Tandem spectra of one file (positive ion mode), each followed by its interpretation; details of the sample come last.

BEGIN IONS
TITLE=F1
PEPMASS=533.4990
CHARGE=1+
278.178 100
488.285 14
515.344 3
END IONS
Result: Formula candidates: C34H65N2O2+, score 0.27. Retention time: 23.0 min.

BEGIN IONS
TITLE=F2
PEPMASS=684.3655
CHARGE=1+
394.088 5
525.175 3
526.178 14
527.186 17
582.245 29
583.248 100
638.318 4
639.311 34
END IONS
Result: Mass differences fit C2H7N to 639.311. Formula candidates: C36H55NNaO10+, score 0.12. Retention time: 22.2 min.

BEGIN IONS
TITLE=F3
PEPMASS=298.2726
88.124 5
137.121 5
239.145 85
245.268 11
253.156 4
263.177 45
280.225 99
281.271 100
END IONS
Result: The ion is C18H36NO2+. Some main peaks are unassigned, so the spectrum may be mixed. Retention time: 19.8 min.

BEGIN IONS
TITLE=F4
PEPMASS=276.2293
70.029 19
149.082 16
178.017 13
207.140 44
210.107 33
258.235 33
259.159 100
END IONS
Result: Tentative composition C16H31NNaO+. This ion alone may not settle the call. Some main peaks are unassigned, so the spectrum may be mixed. Retention time: 19.4 min.

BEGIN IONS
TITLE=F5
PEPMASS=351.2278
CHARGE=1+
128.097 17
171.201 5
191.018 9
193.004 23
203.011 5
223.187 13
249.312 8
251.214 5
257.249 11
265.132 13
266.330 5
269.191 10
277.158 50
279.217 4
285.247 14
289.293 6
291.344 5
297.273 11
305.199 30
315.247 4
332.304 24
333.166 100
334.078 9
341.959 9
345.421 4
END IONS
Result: The ion is C22H32NaO2+. This ion alone may not settle the call. Retention time: 20.5 min.

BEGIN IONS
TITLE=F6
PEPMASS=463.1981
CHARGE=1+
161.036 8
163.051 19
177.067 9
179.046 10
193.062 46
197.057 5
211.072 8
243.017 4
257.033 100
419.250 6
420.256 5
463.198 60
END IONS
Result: Formula candidates: C21H37O7P2+, score 0.14. Retention time: 21.2 min.

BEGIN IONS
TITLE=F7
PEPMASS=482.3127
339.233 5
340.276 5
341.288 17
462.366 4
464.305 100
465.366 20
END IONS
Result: Mass differences fit H2O to 464.305. Retention time: 19.9 min.

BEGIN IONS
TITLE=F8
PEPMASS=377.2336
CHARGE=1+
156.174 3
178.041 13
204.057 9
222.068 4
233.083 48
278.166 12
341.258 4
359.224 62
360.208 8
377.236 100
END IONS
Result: Mass differences fit NH3 to 360.208, H2O to 359.224. Formula candidates: C22H34ClN2O+, score 0.57. The first would be C22H33ClN2O as [M+H]+. Under C22H34ClN2O+: peaks explained: 360.208 C22H31ClNO+, 359.224 C22H32ClN2+, 341.258 C22H33N2O+, 278.166 C17H25ClN+, 233.083 C13H14ClN2+, 222.068 C12H13ClNO+, 204.057 C12H11ClN+, 178.041 C10H9ClN+, 156.174 C10H22N+. Retention time: 19.6 min.

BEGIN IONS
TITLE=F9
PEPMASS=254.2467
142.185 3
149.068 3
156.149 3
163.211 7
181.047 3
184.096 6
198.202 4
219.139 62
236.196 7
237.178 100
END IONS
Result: The ion is C16H32NO+. A better scan would help confirm this. Some main peaks are unassigned, so the spectrum may be mixed. Retention time: 20.4 min.

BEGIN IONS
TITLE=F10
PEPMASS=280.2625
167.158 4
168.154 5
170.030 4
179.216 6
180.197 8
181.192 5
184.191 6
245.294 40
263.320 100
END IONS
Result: The ion is C18H34NO+. A better scan would help confirm this. Some main peaks are unassigned, so the spectrum may be mixed. Retention time: 19.5 min.

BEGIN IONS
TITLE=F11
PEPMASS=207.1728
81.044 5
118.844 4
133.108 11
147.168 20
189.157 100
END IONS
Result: Tentative composition C14H23O+. A better scan would help confirm this. Some main peaks are unassigned, so the spectrum may be mixed. Retention time: 20.8 min.

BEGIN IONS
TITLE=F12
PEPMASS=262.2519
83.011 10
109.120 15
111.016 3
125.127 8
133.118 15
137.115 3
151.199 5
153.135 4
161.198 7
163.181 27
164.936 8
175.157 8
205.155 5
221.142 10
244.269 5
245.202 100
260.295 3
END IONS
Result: Tentative composition C18H32N+. This ion alone may not settle the call. Some main peaks are unassigned, so the spectrum may be mixed. Retention time: 21.8 min.

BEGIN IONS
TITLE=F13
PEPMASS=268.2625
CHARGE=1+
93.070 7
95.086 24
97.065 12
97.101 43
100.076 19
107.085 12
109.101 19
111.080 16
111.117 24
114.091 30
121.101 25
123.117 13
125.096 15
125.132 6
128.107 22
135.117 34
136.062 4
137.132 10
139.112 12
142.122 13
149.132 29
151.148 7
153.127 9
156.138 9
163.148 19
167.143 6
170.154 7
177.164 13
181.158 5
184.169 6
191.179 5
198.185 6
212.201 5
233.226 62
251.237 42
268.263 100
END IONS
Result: Probably FA 17:1 amide, C17H33NO, as [M+H]+. Retention time: 21.6 min.
Peak assignments: m/z 93.070 C7H9+ (C10H25NO lost) | m/z 95.086 C7H11+ (C10H23NO lost) | m/z 97.065 C6H9O+ (C11H25N lost) | m/z 97.101 C7H13+ (C10H21NO lost) | m/z 100.076 C5H10NO+ (C12H24 lost) | m/z 107.085 C8H11+ (C9H23NO lost) | m/z 109.101 C8H13+ (C9H21NO lost) | m/z 111.080 C7H11O+ (C10H23N lost) | m/z 111.117 C8H15+ (C9H19NO lost) | m/z 114.091 C6H12NO+ (C11H22 lost) | m/z 121.101 C9H13+ (C8H21NO lost) | m/z 123.117 C9H15+ (C8H19NO lost) | m/z 125.096 C8H13O+ (C9H21N lost) | m/z 125.132 C9H17+ (C8H17NO lost) | m/z 128.107 C7H14NO+ (C10H20 lost) | m/z 135.117 C10H15+ (C7H19NO lost) | m/z 137.132 C10H17+ (C7H17NO lost) | m/z 139.112 C9H15O+ (C8H19N lost) | m/z 142.122 C8H16NO+ (C9H18 lost) | m/z 151.148 C11H19+ (C6H15NO lost) | m/z 153.127 C10H17O+ (C7H17N lost) | m/z 156.138 C9H18NO+ (C8H16 lost) | m/z 167.143 C11H19O+ (C6H15N lost) | m/z 170.154 C10H20NO+ (C7H14 lost) | m/z 181.158 C12H21O+ (C5H13N lost) | m/z 184.169 C11H22NO+ (C6H12 lost) | m/z 191.179 C14H23+ (C3H11NO lost) | m/z 198.185 C12H24NO+ (C5H10 lost) | m/z 212.201 C13H26NO+ (C4H8 lost) | m/z 233.226 C17H29+ (H2O + NH3 lost) | m/z 251.237 C17H31O+ (NH3 lost) | m/z 268.263 precursor

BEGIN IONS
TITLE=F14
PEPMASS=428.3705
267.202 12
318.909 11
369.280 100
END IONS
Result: Tentative composition C25H50NO4+. A better scan would help confirm this. Some main peaks are unassigned, so the spectrum may be mixed. Retention time: 21.9 min.

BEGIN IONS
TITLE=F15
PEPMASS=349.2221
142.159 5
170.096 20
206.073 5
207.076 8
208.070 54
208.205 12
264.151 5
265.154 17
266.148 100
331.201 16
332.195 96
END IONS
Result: Mass differences fit C2H8NO4P to 208.205. By mass alone: 170.096 C12H12N+. Retention time: 21.9 min.

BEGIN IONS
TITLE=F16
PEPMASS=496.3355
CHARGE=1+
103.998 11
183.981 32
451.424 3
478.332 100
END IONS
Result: The ion is C24H51NO7P+. Possibly formed in the source. Retention time: 18.9 min.

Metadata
Source: Mus musculus
Mass spectrometer: LTQ Orbitrap Velos
Time: 1 days
Extract: MPLEx chloroform/methanol, lipid phase
Method: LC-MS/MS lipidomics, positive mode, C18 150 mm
Material: brain cortex
Strain: C57BL/6J
Treatment: wild-type West Nile virus
Project: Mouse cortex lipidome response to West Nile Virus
Tags: omics, lipidomics, WNV
MassIVE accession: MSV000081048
